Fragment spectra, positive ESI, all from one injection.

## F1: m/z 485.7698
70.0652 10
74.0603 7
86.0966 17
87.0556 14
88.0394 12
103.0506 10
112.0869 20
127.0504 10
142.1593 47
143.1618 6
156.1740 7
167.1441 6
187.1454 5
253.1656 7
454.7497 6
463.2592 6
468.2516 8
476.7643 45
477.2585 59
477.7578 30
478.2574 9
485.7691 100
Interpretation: By mass alone: 156.1740 C10H22N+, 142.1593 C9H20N+, 127.0504 C5H7N2O2+, 112.0869 C5H10N3+, 103.0506 C3H7N2O2+, 88.0394 C3H6NO2+, 87.0556 C3H7N2O+, 86.0966 C5H12N+, 74.0603 C3H8NO+, 70.0652 C4H8N+. tR 490 s.

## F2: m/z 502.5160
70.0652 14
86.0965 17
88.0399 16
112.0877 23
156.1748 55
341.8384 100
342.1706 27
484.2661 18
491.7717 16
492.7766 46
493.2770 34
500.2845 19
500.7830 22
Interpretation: By mass alone: 156.1748 C10H22N+, 88.0399 C3H6NO2+, 86.0965 C5H12N+, 70.0652 C4H8N+. tR 498 s.

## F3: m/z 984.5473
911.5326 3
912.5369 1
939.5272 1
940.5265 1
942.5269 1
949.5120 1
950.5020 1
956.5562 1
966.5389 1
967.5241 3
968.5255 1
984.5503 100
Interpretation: Mass differences fit H2O to 966.5389, H2O + NH3 to 949.5120, CH3NO to 939.5272. tR 497 s.

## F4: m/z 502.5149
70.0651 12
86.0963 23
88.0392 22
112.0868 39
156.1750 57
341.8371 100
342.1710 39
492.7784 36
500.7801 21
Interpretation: By mass alone: 156.1750 C10H22N+, 112.0868 C5H10N3+, 88.0392 C3H6NO2+, 86.0963 C5H12N+, 70.0651 C4H8N+. tR 497 s.

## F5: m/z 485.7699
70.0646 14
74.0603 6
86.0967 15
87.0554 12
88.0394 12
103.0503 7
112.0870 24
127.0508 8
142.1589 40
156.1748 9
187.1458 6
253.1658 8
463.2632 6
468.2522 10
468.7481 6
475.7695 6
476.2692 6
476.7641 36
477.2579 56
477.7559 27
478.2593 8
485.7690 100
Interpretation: By mass alone: 156.1748 C10H22N+, 142.1589 C9H20N+, 112.0870 C5H10N3+, 103.0503 C3H7N2O2+, 88.0394 C3H6NO2+, 87.0554 C3H7N2O+, 86.0967 C5H12N+, 74.0603 C3H8NO+, 70.0646 C4H8N+. tR 491 s.

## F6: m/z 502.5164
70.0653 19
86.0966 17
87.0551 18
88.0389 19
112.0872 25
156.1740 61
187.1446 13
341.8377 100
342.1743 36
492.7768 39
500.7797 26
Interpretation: By mass alone: 156.1740 C10H22N+, 88.0389 C3H6NO2+, 87.0551 C3H7N2O+, 86.0966 C5H12N+, 70.0653 C4H8N+. tR 500 s.

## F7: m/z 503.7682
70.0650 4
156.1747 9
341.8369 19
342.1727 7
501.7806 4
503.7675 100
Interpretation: By mass alone: 156.1747 C10H22N+, 70.0650 C4H8N+. tR 495 s.

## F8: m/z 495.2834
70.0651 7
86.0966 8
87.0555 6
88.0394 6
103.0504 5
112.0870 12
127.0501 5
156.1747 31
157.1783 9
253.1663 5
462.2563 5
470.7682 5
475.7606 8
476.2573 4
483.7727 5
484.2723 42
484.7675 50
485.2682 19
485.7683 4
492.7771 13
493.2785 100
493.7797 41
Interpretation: By mass alone: 156.1747 C10H22N+, 112.0870 C5H10N3+, 103.0504 C3H7N2O2+, 88.0394 C3H6NO2+, 87.0555 C3H7N2O+, 86.0966 C5H12N+, 70.0651 C4H8N+. tR 493 s.

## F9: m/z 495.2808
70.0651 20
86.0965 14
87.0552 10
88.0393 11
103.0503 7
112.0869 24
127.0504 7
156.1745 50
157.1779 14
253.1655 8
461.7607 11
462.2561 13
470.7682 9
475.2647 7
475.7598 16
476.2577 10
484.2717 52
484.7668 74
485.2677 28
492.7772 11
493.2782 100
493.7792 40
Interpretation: By mass alone: 156.1745 C10H22N+, 127.0504 C5H7N2O2+, 112.0869 C5H10N3+, 103.0503 C3H7N2O2+, 88.0393 C3H6NO2+, 87.0552 C3H7N2O+, 86.0965 C5H12N+, 70.0651 C4H8N+. tR 494 s.

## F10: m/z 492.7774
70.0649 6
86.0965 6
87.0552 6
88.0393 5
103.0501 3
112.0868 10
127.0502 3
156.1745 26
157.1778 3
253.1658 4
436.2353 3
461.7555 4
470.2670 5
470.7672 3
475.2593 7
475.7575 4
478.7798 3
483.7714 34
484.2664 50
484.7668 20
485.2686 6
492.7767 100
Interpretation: By mass alone: 156.1745 C10H22N+, 127.0502 C5H7N2O2+, 112.0868 C5H10N3+, 103.0501 C3H7N2O2+, 88.0393 C3H6NO2+, 87.0552 C3H7N2O+, 86.0965 C5H12N+, 70.0649 C4H8N+. tR 490 s.

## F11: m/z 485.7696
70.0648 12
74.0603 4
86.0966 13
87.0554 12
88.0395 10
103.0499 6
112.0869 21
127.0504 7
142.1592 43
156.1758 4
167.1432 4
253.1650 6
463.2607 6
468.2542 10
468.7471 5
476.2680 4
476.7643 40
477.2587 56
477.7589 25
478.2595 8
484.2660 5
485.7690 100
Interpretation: By mass alone: 167.1432 C11H19O+, 142.1592 C9H20N+, 127.0504 C5H7N2O2+, 112.0869 C5H10N3+, 103.0499 C3H7N2O2+, 88.0395 C3H6NO2+, 87.0554 C3H7N2O+, 86.0966 C5H12N+, 74.0603 C3H8NO+, 70.0648 C4H8N+. tR 488 s.

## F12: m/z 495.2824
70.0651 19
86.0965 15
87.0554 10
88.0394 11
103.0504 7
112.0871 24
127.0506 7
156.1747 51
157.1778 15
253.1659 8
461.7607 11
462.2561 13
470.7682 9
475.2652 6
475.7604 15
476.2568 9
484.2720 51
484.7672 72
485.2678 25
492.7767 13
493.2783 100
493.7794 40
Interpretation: By mass alone: 156.1747 C10H22N+, 127.0506 C5H7N2O2+, 112.0871 C5H10N3+, 103.0504 C3H7N2O2+, 88.0394 C3H6NO2+, 87.0554 C3H7N2O+, 86.0965 C5H12N+, 70.0651 C4H8N+. tR 501 s.

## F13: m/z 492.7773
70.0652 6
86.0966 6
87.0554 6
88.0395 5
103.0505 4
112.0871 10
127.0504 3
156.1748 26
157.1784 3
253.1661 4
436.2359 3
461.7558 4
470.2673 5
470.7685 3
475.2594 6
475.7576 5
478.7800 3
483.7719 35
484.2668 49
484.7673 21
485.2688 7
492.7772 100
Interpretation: By mass alone: 156.1748 C10H22N+, 127.0504 C5H7N2O2+, 112.0871 C5H10N3+, 103.0505 C3H7N2O2+, 88.0395 C3H6NO2+, 87.0554 C3H7N2O+, 86.0966 C5H12N+, 70.0652 C4H8N+. tR 491 s.

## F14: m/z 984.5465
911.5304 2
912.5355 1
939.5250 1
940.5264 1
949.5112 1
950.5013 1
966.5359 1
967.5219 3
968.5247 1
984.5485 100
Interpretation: Mass differences fit NH3 to 967.5219, H2O to 966.5359, H2O + NH3 to 949.5112, CH3NO to 939.5250. tR 495 s.

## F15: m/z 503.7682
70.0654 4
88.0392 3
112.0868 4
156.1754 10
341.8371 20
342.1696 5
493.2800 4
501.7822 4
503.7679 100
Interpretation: By mass alone: 112.0868 C5H10N3+, 88.0392 C3H6NO2+, 70.0654 C4H8N+. tR 497 s.

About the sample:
Sample origin: Pseudoalteromonas
Mass spectrometer: impact II
Preparation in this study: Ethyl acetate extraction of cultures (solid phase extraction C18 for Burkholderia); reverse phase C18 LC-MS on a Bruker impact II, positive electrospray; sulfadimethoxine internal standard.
Material: bacterial culture from coral isolate
Extract: dried (lyophilized) material
Tags: microbeMAAST, Burkholderia, Virbrio
